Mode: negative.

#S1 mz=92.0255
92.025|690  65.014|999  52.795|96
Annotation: Losses from the precursor: HCN to 65.014. Ion C4H2N3-, likely [M-H]- of C4H3N3; structure open. A better scan would help confirm this. Retention 33.3 min. Energy setting: 37.
Candidates for C4H3N3 [M-H]-, with the chance of each: 2-(aminomethylidene)propanedinitrile, N#CC(C#N)=CN 0.13; something else 0.87

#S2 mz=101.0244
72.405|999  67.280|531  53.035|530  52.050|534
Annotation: Composition C4H5O3-; not identified further. This ion alone may not settle the call. The spectrum may be mixed. Retention 35.5 min. Energy setting: 37.

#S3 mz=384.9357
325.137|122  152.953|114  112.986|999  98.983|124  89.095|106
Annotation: Likely inorganic or metal-containing ion. Retention 34.9 min. Energy setting: 37.

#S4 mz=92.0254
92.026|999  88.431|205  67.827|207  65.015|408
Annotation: Losses from the precursor: HCN to 65.015. Composition C4H2N3-; not identified further. May be an in-source fragment. Retention 34.6 min. Energy setting: 37.

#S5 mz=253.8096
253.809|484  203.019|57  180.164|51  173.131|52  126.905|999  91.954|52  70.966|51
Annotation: Likely inorganic or metal-containing ion. Retention 34.1 min. Energy setting: 37.

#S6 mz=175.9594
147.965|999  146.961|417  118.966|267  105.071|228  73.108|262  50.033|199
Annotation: Losses from the precursor: CO to 147.965. Formula: undetermined. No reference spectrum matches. Retention 35.1 min. Energy setting: 37.

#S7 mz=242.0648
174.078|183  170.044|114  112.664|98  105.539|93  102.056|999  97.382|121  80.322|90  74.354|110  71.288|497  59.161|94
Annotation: Ion C8H13NNaO6-, likely [M-H+HCOONa]- of C7H13NO4; structure open. Likely class: Carboxylic acids and derivatives. This ion alone may not settle the call. Retention 35.7 min. Energy setting: 37.

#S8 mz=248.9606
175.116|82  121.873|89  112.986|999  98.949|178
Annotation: Likely inorganic or metal-containing ion. Retention 35.4 min. Energy setting: 37.

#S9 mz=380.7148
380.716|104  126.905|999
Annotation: Likely inorganic or metal-containing ion. Retention 32.6 min. Energy setting: 37.

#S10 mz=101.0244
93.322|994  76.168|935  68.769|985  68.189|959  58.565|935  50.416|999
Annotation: Composition C4H5O3-; not identified further. This ion alone may not settle the call. The spectrum may be mixed. Retention 34.6 min. Energy setting: 37.

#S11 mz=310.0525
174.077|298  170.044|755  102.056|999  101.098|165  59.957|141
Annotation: Candidate ion formulas, none certain: C8H12N3O10- (76% of fragment height). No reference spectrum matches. Retention 32.9 min. Energy setting: 37.

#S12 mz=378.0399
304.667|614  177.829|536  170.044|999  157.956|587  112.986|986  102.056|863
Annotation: Likely inorganic or metal-containing ion. Retention 32.9 min. Energy setting: 37.

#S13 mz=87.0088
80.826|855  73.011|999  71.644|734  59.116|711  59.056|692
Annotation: Tentative composition C3H3O3-. A better scan would help confirm this. Some main peaks are unassigned, so the spectrum may be mixed. Retention 35.5 min. Energy setting: 37.

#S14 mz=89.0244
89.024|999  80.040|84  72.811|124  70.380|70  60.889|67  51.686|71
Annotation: Tentative composition C3H5O3-. A better scan would help confirm this. Retention 36.5 min. Energy setting: 37.

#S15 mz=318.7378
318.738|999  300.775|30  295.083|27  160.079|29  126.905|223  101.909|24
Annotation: Likely inorganic or metal-containing ion. Retention 34.7 min. Energy setting: 37.

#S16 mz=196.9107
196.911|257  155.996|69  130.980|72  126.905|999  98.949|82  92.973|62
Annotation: Likely inorganic or metal-containing ion. Retention 35.5 min. Energy setting: 37.

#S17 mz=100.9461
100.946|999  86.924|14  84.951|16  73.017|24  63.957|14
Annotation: Likely inorganic or metal-containing ion. Retention 33.0 min. Energy setting: 37.

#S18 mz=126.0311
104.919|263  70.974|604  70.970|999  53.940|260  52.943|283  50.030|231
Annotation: Tentative composition C4H4N3O2-. Some main peaks are unassigned, so the spectrum may be mixed. Retention 35.8 min. Energy setting: 37.

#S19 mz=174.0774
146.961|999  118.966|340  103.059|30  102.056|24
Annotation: Tentative composition C7H12NO4-. Some main peaks are unassigned, so the spectrum may be mixed. Retention 33.6 min. Energy setting: 37.

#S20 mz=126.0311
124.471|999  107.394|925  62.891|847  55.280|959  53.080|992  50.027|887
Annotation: Tentative composition C4H4N3O2-. Some main peaks are unassigned, so the spectrum may be mixed. Retention 34.5 min. Energy setting: 37.

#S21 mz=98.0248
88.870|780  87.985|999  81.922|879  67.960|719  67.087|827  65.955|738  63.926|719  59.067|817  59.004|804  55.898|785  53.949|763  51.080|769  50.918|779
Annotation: Tentative composition C4H4NO2-. Some main peaks are unassigned, so the spectrum may be mixed. Retention 33.8 min. Energy setting: 37.

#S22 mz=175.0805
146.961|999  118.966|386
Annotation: Likely inorganic or metal-containing ion. The spectrum may be mixed. Retention 36.6 min. Energy setting: 37.

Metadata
Sample origin: Mus musculus
MS platform: Thermo Q Exactive Plus Orbitrap
Treatment: 5 mM glutamine resupply after glutamine-free medium
Time: 60 min after glutamine
Genotype: wild type
Material: primary hepatocytes
This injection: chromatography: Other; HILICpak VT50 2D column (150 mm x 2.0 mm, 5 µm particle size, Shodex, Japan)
Data set: GLS2KO vs WT mouse hepatocytes
Accession: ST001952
